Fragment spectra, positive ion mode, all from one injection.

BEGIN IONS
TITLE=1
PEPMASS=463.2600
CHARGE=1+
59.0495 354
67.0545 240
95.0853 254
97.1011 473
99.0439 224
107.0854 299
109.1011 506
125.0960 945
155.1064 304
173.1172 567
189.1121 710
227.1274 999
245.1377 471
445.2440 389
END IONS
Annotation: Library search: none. Formula: undetermined. Small ions: 109.1011 C8H13+, 107.0854 C8H11+, 97.1011 C7H13+, 95.0853 C7H11+, 67.0545 C5H7+, 59.0495 C3H7O+. It comes off at 3.7 min.

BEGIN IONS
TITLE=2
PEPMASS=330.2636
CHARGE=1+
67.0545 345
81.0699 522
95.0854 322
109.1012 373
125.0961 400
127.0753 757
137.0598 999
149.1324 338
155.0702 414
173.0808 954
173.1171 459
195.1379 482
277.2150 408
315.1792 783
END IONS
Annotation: Ion C18H36NO4+, likely [M+NH4]+ of C18H32O4; structure open. It comes off at 3.7 min.
Assigned peaks: 277.2150 C18H29O2+; 173.1171 C9H17O3+; 173.0808 C8H13O4+; 155.0702 C8H11O3+; 149.1324 C11H17+; 137.0598 C8H9O2+; 127.0753 C7H11O2+; 109.1012 C8H13+; 95.0854 C7H11+; 81.0699 C6H9+; 67.0545 C5H7+

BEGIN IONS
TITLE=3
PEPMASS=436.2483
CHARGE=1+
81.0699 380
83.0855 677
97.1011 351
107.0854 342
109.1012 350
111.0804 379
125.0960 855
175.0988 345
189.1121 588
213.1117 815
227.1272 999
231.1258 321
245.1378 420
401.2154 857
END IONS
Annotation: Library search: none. Formula: undetermined. Small ions: 109.1012 C8H13+, 107.0854 C8H11+, 97.1011 C7H13+, 83.0855 C6H11+, 81.0699 C6H9+. It comes off at 3.7 min.

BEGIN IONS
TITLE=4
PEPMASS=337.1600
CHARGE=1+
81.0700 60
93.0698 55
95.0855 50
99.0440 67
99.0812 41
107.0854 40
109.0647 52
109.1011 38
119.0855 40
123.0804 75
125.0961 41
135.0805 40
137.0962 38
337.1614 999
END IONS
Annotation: Best ion formula, uncertain: C16H26NaO6+. This ion alone may not settle the call. It comes off at 3.7 min.
Assigned peaks: 337.1614 C16H26NaO6+ (precursor); 137.0962 C9H13O+; 119.0855 C9H11+; 109.1011 C8H13+; 109.0647 C7H9O+; 107.0854 C8H11+; 99.0812 C6H11O+; 99.0440 C5H7O2+; 95.0855 C7H11+; 93.0698 C7H9+; 81.0700 C6H9+

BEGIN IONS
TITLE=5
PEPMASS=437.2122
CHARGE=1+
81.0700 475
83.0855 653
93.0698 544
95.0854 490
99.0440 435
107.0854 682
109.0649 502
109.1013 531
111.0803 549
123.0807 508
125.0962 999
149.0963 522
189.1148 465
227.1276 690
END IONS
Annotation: Ion C21H34NaO8+, likely [M+Na]+ of C21H34O8; structure open. This ion alone may not settle the call. It comes off at 3.8 min.
Assigned peaks: 227.1276 C12H19O4+; 111.0803 C7H11O+; 109.1013 C8H13+; 109.0649 C7H9O+; 107.0854 C8H11+; 99.0440 C5H7O2+; 95.0854 C7H11+; 93.0698 C7H9+; 83.0855 C6H11+; 81.0700 C6H9+

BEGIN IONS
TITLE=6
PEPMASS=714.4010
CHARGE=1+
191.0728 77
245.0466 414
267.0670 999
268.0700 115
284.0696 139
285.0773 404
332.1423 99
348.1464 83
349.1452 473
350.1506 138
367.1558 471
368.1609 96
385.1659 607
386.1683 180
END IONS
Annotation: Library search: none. Formula: undetermined. It comes off at 3.8 min.

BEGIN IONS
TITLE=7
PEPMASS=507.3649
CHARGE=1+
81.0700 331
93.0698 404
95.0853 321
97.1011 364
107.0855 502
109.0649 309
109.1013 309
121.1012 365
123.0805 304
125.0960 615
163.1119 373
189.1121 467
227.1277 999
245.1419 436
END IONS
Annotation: Best ion formula, uncertain: C30H51O6+. This scan alone may not settle the call. It comes off at 3.8 min.
Assigned peaks: 227.1277 C12H19O4+; 189.1121 C9H17O4+; 163.1119 C11H15O+; 109.1013 C8H13+; 109.0649 C7H9O+; 107.0855 C8H11+; 97.1011 C7H13+; 95.0853 C7H11+; 93.0698 C7H9+; 81.0700 C6H9+

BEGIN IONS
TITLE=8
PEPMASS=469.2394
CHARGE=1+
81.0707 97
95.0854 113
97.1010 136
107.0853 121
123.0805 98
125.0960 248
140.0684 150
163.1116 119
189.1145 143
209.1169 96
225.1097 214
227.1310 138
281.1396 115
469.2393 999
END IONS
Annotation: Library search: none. Formula: undetermined. Small ions: 107.0853 C8H11+, 97.1010 C7H13+, 95.0854 C7H11+, 81.0707 C6H9+. It comes off at 3.8 min.

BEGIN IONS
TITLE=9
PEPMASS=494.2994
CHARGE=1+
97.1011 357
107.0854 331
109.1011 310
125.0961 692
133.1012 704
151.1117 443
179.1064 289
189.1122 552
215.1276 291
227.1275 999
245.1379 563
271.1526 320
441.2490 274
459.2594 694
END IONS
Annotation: Best ion formula, uncertain: C23H44NO10+. This ion alone may not settle the call. It comes off at 3.8 min.
Assigned peaks: 459.2594 C23H39O9+; 441.2490 C23H37O8+; 271.1526 C14H23O5+; 245.1379 C12H21O5+; 227.1275 C12H19O4+; 215.1276 C11H19O4+; 189.1122 C9H17O4+; 179.1064 C11H15O2+; 151.1117 C10H15O+; 133.1012 C10H13+; 109.1011 C8H13+; 107.0854 C8H11+; 97.1011 C7H13+

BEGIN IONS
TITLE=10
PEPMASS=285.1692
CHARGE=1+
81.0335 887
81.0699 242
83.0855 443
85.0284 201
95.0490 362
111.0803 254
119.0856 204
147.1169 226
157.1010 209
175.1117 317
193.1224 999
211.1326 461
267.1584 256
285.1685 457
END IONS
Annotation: Ion C15H25O5+, likely [M+H]+ of C15H24O5; structure open. Class: Fatty Acyls. It comes off at 3.8 min.
Assigned peaks: 285.1685 C15H25O5+ (precursor); 267.1584 C15H23O4+; 211.1326 C12H19O3+; 193.1224 C12H17O2+; 175.1117 C12H15O+; 157.1010 C12H13+; 147.1169 C11H15+; 119.0856 C9H11+; 111.0803 C7H11O+; 95.0490 C6H7O+; 85.0284 C4H5O2+; 83.0855 C6H11+; 81.0699 C6H9+; 81.0335 C5H5O+
Structure candidates for C15H24O5 [M+H]+, most likely first: O=C(CCCCCCCc1ccco1)OCC(O)CO (in silico): 11%; CCC=CCC1C(=O)CCC1CC(=O)OCC(O)CO: 10%; not listed: 79%

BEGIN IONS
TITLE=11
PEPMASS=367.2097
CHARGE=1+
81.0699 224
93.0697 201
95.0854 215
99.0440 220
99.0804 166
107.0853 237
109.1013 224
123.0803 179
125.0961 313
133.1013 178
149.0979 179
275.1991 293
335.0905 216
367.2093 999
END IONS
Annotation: Best ion formula, uncertain: C20H31O6+. This scan alone may not settle the call. It comes off at 3.8 min.
Assigned peaks: 367.2093 C20H31O6+ (precursor); 275.1991 C18H27O2+; 133.1013 C10H13+; 109.1013 C8H13+; 107.0853 C8H11+; 99.0804 C6H11O+; 99.0440 C5H7O2+; 95.0854 C7H11+; 93.0697 C7H9+; 81.0699 C6H9+

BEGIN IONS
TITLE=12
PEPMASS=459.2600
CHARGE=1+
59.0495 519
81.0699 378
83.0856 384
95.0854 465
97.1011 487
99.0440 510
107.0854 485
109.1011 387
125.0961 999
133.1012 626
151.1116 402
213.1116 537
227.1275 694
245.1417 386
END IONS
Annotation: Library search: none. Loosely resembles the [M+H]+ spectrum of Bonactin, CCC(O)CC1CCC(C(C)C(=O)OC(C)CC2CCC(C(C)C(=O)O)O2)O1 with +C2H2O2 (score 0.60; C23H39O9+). Formula candidates: C23H39O9+, score 0.30. Small ions: 133.1012 C10H13+, 109.1011 C8H13+, 107.0854 C8H11+, 97.1011 C7H13+, 95.0854 C7H11+, 83.0856 C6H11+, 81.0699 C6H9+, 59.0495 C3H7O+. It comes off at 3.8 min.

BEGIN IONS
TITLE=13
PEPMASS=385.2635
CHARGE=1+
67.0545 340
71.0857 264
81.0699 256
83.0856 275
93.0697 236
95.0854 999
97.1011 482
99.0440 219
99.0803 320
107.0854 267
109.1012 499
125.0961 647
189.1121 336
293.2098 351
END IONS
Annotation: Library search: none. Formula candidates: C19H37N4O2S+, score 0.25. Small ions: 109.1012 C8H13+, 107.0854 C8H11+, 97.1011 C7H13+, 95.0854 C7H11+, 93.0697 C7H9+, 83.0856 C6H11+, 81.0699 C6H9+, 71.0857 C5H11+, 67.0545 C5H7+. It comes off at 3.8 min.

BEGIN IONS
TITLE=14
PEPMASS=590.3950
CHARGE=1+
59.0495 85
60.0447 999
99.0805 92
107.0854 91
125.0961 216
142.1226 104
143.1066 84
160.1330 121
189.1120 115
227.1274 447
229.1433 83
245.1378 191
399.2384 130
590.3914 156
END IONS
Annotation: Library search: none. Formula candidates: C34H57NO5P+, score 0.13. Small ions: 107.0854 C8H11+, 60.0447 C2H6NO+, 59.0495 C3H7O+. It comes off at 3.8 min.

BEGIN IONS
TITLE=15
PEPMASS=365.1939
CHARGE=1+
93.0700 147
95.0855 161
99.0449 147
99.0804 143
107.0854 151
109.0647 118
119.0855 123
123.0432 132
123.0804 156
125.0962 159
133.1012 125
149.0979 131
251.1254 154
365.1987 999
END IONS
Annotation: Best ion formula, uncertain: C20H29O6+. It comes off at 3.8 min.
Assigned peaks: 365.1987 C20H29O6+ (precursor); 133.1012 C10H13+; 123.0432 C7H7O2+; 119.0855 C9H11+; 109.0647 C7H9O+; 107.0854 C8H11+; 99.0804 C6H11O+; 99.0449 C5H7O2+; 95.0855 C7H11+; 93.0700 C7H9+

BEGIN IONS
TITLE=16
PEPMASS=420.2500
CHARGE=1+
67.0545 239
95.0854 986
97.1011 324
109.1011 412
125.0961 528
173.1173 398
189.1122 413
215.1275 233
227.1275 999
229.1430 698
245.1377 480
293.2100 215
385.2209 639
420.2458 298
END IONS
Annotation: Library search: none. Formula: undetermined. Small ions: 109.1011 C8H13+, 97.1011 C7H13+, 95.0854 C7H11+, 67.0545 C5H7+. It comes off at 3.8 min.

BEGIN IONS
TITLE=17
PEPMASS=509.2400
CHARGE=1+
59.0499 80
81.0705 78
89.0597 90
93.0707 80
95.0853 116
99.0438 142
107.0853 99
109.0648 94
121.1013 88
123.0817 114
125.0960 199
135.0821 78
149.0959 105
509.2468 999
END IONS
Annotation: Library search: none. Formula: undetermined. Small ions: 107.0853 C8H11+, 95.0853 C7H11+, 93.0707 C7H9+, 89.0597 C4H9O2+, 81.0705 C6H9+, 59.0499 C3H7O+. It comes off at 3.8 min.

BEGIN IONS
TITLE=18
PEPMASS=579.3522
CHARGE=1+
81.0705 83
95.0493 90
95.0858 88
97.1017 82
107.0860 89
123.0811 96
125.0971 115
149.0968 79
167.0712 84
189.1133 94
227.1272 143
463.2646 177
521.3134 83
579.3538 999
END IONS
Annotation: Best ion formula, uncertain: C32H51O9+. This ion alone may not settle the call. It comes off at 3.8 min.
Assigned peaks: 579.3538 C32H51O9+ (precursor); 521.3134 C29H45O8+; 227.1272 C12H19O4+; 189.1133 C9H17O4+; 167.0712 C9H11O3+; 107.0860 C8H11+; 97.1017 C7H13+; 95.0858 C7H11+; 95.0493 C6H7O+; 81.0705 C6H9+

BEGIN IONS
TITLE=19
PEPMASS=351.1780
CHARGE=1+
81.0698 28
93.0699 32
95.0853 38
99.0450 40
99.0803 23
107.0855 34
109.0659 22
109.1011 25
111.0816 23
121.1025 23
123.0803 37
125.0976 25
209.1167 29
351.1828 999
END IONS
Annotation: Best ion formula, uncertain: C19H27O6+. May be an in-source fragment. It comes off at 3.8 min.
Assigned peaks: 351.1828 C19H27O6+ (precursor); 209.1167 C12H17O3+; 111.0816 C7H11O+; 109.1011 C8H13+; 109.0659 C7H9O+; 107.0855 C8H11+; 99.0803 C6H11O+; 99.0450 C5H7O2+; 95.0853 C7H11+; 93.0699 C7H9+; 81.0698 C6H9+

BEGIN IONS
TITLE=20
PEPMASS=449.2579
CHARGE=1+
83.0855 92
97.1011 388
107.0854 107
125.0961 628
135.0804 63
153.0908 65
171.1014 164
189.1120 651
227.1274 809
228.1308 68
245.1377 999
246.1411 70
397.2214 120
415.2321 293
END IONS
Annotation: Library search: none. Formula: undetermined. Small ions: 107.0854 C8H11+, 97.1011 C7H13+, 83.0855 C6H11+. It comes off at 3.8 min.

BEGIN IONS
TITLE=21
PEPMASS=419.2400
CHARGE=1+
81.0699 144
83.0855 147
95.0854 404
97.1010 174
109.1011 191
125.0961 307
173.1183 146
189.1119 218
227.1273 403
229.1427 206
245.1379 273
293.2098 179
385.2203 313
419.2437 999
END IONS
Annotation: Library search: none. Formula: undetermined. Small ions: 109.1011 C8H13+, 97.1010 C7H13+, 95.0854 C7H11+, 83.0855 C6H11+, 81.0699 C6H9+. It comes off at 3.8 min.

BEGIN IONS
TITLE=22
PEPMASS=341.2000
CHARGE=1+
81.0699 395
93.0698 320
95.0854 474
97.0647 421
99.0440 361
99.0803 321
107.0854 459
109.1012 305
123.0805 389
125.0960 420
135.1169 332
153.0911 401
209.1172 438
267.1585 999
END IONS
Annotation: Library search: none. Formula: undetermined. Small ions: 135.1169 C10H15+, 109.1012 C8H13+, 107.0854 C8H11+, 95.0854 C7H11+, 93.0698 C7H9+, 81.0699 C6H9+. It comes off at 3.8 min.

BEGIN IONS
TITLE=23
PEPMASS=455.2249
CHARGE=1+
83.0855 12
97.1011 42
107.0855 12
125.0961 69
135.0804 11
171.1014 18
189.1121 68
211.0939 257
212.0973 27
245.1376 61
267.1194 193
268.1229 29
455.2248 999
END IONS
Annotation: Best ion formula, uncertain: C21H36NaO9+. It comes off at 3.8 min.
Assigned peaks: 455.2248 C21H36NaO9+ (precursor); 267.1194 C12H20NaO5+; 211.0939 C9H16NaO4+; 189.1121 C9H17O4+; 171.1014 C9H15O3+; 107.0855 C8H11+; 97.1011 C7H13+; 83.0855 C6H11+

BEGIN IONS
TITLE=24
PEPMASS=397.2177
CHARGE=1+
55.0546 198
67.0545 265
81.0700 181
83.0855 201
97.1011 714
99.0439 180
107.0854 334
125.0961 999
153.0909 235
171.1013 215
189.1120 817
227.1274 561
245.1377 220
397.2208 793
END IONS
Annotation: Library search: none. Formula candidates: C19H34NaO7+, score 0.09. Small ions: 107.0854 C8H11+, 97.1011 C7H13+, 83.0855 C6H11+, 81.0700 C6H9+, 67.0545 C5H7+, 55.0546 C4H7+. It comes off at 3.9 min.

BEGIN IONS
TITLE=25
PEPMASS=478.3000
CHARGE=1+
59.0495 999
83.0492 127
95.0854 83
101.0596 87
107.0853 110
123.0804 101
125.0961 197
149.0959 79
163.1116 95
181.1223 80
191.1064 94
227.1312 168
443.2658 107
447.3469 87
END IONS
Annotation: Ion C23H44NO9+, likely [M+NH4]+ of C23H40O9; structure open. It comes off at 3.9 min.
Assigned peaks: 443.2658 C23H39O8+; 191.1064 C12H15O2+; 181.1223 C11H17O2+; 163.1116 C11H15O+; 107.0853 C8H11+; 101.0596 C5H9O2+; 95.0854 C7H11+; 83.0492 C5H7O+; 59.0495 C3H7O+

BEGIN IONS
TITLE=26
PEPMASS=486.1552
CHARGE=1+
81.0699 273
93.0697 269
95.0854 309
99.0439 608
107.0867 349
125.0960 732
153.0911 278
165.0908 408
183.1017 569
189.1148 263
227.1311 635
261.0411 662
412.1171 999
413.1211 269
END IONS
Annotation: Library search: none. Formula candidates: C28H24NO7+, score 0.16. Small ions: 107.0867 C8H11+, 95.0854 C7H11+, 93.0697 C7H9+, 81.0699 C6H9+. It comes off at 3.9 min.

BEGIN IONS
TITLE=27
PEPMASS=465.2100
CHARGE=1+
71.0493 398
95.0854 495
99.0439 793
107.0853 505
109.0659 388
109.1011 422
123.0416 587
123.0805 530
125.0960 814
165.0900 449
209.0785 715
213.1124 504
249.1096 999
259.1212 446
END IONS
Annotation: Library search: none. Formula: undetermined. Small ions: 109.1011 C8H13+, 109.0659 C7H9O+, 107.0853 C8H11+, 95.0854 C7H11+. It comes off at 3.9 min.

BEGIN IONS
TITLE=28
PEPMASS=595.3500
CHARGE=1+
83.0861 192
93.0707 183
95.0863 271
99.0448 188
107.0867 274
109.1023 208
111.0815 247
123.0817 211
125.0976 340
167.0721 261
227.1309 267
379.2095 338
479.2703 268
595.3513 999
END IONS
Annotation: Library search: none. Formula: undetermined. Small ions: 111.0815 C7H11O+, 109.1023 C8H13+, 107.0867 C8H11+, 99.0448 C5H7O2+, 95.0863 C7H11+, 93.0707 C7H9+, 83.0861 C6H11+. It comes off at 3.9 min.

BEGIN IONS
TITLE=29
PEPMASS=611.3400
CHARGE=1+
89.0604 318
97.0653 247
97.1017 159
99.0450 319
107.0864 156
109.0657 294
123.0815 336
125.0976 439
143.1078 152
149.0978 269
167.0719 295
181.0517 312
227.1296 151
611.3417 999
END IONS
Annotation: Best ion formula, uncertain: C32H51O11+. It comes off at 3.9 min.
Assigned peaks: 611.3417 C32H51O11+ (precursor); 143.1078 C8H15O2+; 109.0657 C7H9O+; 107.0864 C8H11+; 99.0450 C5H7O2+; 97.1017 C7H13+; 97.0653 C6H9O+; 89.0604 C4H9O2+
Structure candidates for C32H50O11 [M+H]+, most likely first: CC=CC(C)C1OC1(C)C(O)C1COC(=O)C(O)C(OC)C(C)C(=O)C(C)C(O)C(C)=CC(C)C(=O)CC(O)C(C)C1=O: 40%; not listed: 60%

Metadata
Sample origin: Homo sapiens
Mass spectrometer: Q Exactive
Preparation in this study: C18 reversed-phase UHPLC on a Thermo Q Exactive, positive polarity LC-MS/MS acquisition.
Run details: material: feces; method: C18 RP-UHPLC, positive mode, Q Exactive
Study: ONR HumanStudy
MassIVE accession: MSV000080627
